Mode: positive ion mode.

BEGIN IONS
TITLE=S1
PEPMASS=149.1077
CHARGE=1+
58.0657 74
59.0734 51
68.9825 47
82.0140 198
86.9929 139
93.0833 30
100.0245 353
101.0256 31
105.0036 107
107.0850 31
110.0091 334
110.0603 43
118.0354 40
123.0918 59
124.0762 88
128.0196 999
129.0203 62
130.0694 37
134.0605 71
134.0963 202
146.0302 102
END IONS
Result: Composition C9H13N2+; not identified further. This scan alone may not settle the call. Much of the strong signal is not assigned to this ion. Observed at 0.7 min.

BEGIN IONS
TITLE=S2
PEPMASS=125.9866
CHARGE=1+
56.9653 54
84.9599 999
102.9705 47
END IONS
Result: Probably not a sample metabolite as such: calcium adduct ion, CaC3H4NO2+. Observed at 0.7 min.

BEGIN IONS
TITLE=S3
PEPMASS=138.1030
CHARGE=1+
83.0604 11 C4H7N2+ (C3H5N lost)
85.8771 10
95.0611 10 C5H7N2+ (C2H5N lost)
96.0440 13
96.0807 24 C6H10N+ (CH2N2 lost)
97.0633 15
110.0598 14
110.0713 48 C5H8N3+ (C2H4 lost)
112.9361 13
122.0602 22
138.1027 999 precursor
END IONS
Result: Best ion formula, uncertain: C7H12N3+. Observed at 0.7 min.

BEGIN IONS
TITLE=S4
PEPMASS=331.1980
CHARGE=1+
70.0654 89 C4H8N+
72.0812 694 C4H10N+
86.0968 37
105.0339 35
112.0758 42 C6H10NO+
129.1026 384 C6H13N2O+
140.0711 65 C7H10NO2+
149.0600 999 C9H9O2+
157.0976 122 C7H13N2O2+
175.1081 283 C7H15N2O3+
END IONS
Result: Best ion formula, uncertain: C14H27N4O5+. Observed at 0.7 min.

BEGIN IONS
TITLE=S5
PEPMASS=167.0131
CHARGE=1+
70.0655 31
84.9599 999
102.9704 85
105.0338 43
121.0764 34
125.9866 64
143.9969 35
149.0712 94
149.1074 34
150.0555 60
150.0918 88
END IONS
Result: Probably not a sample metabolite as such: calcium adduct ion, CaC5H7N2O2+. Observed at 0.7 min.

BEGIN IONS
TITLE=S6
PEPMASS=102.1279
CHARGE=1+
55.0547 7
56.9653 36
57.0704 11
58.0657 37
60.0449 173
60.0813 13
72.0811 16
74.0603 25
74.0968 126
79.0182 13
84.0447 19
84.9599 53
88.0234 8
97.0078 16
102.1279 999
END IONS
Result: Best ion formula, uncertain: C6H16N+. Observed at 0.7 min.

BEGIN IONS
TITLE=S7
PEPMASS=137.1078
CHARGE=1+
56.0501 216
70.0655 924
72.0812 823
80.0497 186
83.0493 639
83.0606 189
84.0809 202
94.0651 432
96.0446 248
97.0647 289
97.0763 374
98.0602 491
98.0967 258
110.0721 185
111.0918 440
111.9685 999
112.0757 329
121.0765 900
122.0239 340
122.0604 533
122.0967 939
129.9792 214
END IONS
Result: Composition C8H13N2+; not identified further. This scan alone may not settle the call. Observed at 0.7 min.

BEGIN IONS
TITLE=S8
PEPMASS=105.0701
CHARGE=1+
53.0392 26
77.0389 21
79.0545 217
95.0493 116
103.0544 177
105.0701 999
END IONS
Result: Composition C8H9+; not identified further. Observed at 0.7 min.

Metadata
Species: Homo sapiens
MS platform: Q Exactive
This injection: material: tooth crown (enamel and dentin); method: C18 LC-MS/MS positive mode DDA, Q Exactive; treatment: no bleaching (control)
Data set: phase 3 300 human teeth samples
